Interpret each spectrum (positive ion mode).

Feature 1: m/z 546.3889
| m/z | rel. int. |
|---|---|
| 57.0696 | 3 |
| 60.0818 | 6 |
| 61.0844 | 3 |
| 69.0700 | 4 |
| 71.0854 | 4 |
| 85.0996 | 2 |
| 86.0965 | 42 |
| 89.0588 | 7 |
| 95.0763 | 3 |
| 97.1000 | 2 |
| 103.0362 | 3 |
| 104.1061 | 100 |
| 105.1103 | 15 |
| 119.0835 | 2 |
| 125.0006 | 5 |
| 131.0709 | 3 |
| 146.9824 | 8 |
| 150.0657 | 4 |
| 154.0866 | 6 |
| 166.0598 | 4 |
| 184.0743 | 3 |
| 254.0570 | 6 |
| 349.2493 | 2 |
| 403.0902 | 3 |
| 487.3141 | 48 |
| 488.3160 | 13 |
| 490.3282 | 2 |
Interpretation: [M+Na]+ of C27H58NO6P; a weak lead is Edelfosine, CCCCCCCCCCCCCCCCCCOCC(COP(=O)([O-])OCC[N+](C)(C)C)OC or something close to it. (p = 0.59). tR 5.4 min.
Fragment ions: 71.0854 = C5H11+; 86.0965 = C5H12N+; 104.1061 = C5H14NO+; 146.9824 = C2H5NaO4P+; 154.0866 = C8H12NO2+; 487.3141 = C24H49NaO6P+ (loss of C3H9N)
Chance of each structure for C27H58NO6P [M+Na]+: Edelfosine, CCCCCCCCCCCCCCCCCCOCC(COP(=O)([O-])OCC[N+](C)(C)C)OC, p=0.59; something else, p=0.41

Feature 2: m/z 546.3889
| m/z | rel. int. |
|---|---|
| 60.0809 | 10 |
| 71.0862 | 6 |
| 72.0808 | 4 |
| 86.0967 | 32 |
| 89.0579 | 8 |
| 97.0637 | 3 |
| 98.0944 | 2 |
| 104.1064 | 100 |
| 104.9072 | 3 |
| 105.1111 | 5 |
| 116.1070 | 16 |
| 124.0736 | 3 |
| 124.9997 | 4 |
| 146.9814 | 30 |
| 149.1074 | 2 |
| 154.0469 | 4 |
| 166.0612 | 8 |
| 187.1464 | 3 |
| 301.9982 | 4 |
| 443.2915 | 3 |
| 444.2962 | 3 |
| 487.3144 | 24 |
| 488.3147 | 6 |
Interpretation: [M+Na]+ of C27H58NO6P; a weak lead is Edelfosine, CCCCCCCCCCCCCCCCCCOCC(COP(=O)([O-])OCC[N+](C)(C)C)OC or something close to it. (p = 0.58). tR 5.1 min.
Fragment ions: 60.0809 = C3H10N+; 71.0862 = C5H11+; 72.0808 = C4H10N+; 86.0967 = C5H12N+; 104.1064 = C5H14NO+; 116.1070 = C6H14NO+; 146.9814 = C2H5NaO4P+; 487.3144 = C24H49NaO6P+ (loss of C3H9N)
Chance of each structure for C27H58NO6P [M+Na]+: Edelfosine, CCCCCCCCCCCCCCCCCCOCC(COP(=O)([O-])OCC[N+](C)(C)C)OC, p=0.58; something else, p=0.42

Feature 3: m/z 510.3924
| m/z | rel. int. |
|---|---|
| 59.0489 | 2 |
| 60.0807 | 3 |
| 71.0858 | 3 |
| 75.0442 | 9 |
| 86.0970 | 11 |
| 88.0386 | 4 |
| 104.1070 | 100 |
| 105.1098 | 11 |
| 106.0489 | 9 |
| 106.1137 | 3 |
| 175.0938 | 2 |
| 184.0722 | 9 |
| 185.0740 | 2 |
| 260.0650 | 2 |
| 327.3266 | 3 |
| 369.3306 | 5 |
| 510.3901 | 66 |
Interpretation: C26H57NO6P+; most likely C26H56NO6P as [M+H]+. No structure assigned. (p = 0.93). tR 5.1 min.
Fragment ions: 75.0442 = C3H7O2+; 86.0970 = C5H12N+; 88.0386 = C3H6NO2+; 104.1070 = C5H14NO+; 106.0489 = C3H8NO3+; 510.3901 = C26H57NO6P+ precursor

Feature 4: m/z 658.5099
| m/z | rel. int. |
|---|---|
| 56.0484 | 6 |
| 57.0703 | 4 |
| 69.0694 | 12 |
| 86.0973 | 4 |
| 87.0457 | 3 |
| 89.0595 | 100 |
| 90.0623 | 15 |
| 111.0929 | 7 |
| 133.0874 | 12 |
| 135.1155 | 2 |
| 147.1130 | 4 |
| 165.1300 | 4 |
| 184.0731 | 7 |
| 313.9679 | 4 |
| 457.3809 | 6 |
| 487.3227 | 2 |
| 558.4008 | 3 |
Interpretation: [M+NH4]+ of C33H68O11; a weak lead is C13-Alcohol-10-ethoxylate, CCCCCCCCCCCCCOCCOCCOCCOCCOCCOCCOCCOCCOCCOCCO or something close to it. Likely class: Organooxygen compounds. (p = 0.51). tR 5.1 min.
Fragment ions: 57.0703 = C4H9+; 69.0694 = C5H9+; 89.0595 = C4H9O2+
Chance of each structure for C33H68O11 [M+NH4]+: C13-Alcohol-10-ethoxylate, CCCCCCCCCCCCCOCCOCCOCCOCCOCCOCCOCCOCCOCCOCCO, p=0.14; something else, p=0.86

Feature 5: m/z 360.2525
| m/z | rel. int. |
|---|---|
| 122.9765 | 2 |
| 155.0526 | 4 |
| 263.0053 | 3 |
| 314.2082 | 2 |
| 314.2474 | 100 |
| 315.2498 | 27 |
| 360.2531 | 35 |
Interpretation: Tentative composition C22H34NO3+. (p = 0.88). tR 5.3 min.
Fragment ions: 314.2474 = C21H32NO+ (loss of CH2O2); 360.2531 = C22H34NO3+ precursor
Chance of each structure for C22H33NO3 [M+H]+: CC(C(=O)O)C1CCC2C3CCC4=C(N)C(=O)CCC4(C)C3CCC12C, p=0.14; CC1=CC(C(=O)O)C(C)C(C)C1CC1=NC(C2CCCCC2)C(O)C=C1, p=0.10; CC(C(=O)O)C1CCC2C3CCC4C(=N)C(=O)CCC4(C)C3CCC12C, p=0.09; 5-oxo-5-[4-(4-pentylcyclohexyl)anilino]pentanoic acid, CCCCCC1CCC(c2ccc(NC(=O)CCCC(=O)O)cc2)CC1, p=0.04; something else, p=0.63

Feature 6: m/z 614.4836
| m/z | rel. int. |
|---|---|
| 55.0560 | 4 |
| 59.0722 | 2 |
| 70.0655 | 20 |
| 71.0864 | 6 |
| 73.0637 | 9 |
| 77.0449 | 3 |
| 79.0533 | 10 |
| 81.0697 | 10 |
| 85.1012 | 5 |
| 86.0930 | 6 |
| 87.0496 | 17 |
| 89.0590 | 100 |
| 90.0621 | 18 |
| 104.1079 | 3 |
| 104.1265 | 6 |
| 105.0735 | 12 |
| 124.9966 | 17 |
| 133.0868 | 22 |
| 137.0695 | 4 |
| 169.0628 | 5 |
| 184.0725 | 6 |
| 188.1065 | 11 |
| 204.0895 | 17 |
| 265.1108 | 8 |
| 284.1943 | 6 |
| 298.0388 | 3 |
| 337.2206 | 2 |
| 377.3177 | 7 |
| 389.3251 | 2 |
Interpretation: Tentative composition C31H68NO10+. Likely class: Organooxygen compounds. (p = 0.75). tR 5.2 min.
Fragment ions: 73.0637 = C4H9O+; 79.0533 = C6H7+; 81.0697 = C6H9+; 85.1012 = C6H13+; 89.0590 = C4H9O2+; 188.1065 = C12H14NO+

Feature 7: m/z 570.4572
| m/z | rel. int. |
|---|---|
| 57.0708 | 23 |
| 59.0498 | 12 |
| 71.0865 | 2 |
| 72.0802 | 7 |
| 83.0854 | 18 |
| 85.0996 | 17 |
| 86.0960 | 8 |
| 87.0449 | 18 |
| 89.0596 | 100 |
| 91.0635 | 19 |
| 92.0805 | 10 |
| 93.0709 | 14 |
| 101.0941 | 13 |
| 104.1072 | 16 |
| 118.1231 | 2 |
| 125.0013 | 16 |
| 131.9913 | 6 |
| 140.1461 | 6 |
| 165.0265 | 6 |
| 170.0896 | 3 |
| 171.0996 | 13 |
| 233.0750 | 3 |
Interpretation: [M+NH4]+ of C29H60O9; a weak lead is CCCCCCCCCCCCCOCCOCCOCCOCCOCCOCCOCCOCCO or something close to it. (p = 0.50). tR 5.3 min.
Fragment ions: 59.0498 = C3H7O+; 83.0854 = C6H11+; 89.0596 = C4H9O2+
Chance of each structure for C29H60O9 [M+NH4]+: CCCCCCCCCCCCCOCCOCCOCCOCCOCCOCCOCCOCCO, p=0.11; something else, p=0.89

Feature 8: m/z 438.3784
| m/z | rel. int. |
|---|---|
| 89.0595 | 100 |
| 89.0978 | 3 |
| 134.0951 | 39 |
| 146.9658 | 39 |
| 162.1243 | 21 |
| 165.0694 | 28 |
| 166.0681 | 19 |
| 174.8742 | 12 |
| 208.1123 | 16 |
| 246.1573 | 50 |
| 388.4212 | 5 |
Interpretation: Tentative composition C23H52NO6+. This scan alone may not settle the call. tR 5.4 min.

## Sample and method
Source: Tunicata
Acquired on: 6545 Q-TOF LC/MS
Preparation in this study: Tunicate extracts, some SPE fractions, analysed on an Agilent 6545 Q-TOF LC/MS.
Material: tunicate
Method: Agilent 6545 Q-TOF LC/MS
Dataset: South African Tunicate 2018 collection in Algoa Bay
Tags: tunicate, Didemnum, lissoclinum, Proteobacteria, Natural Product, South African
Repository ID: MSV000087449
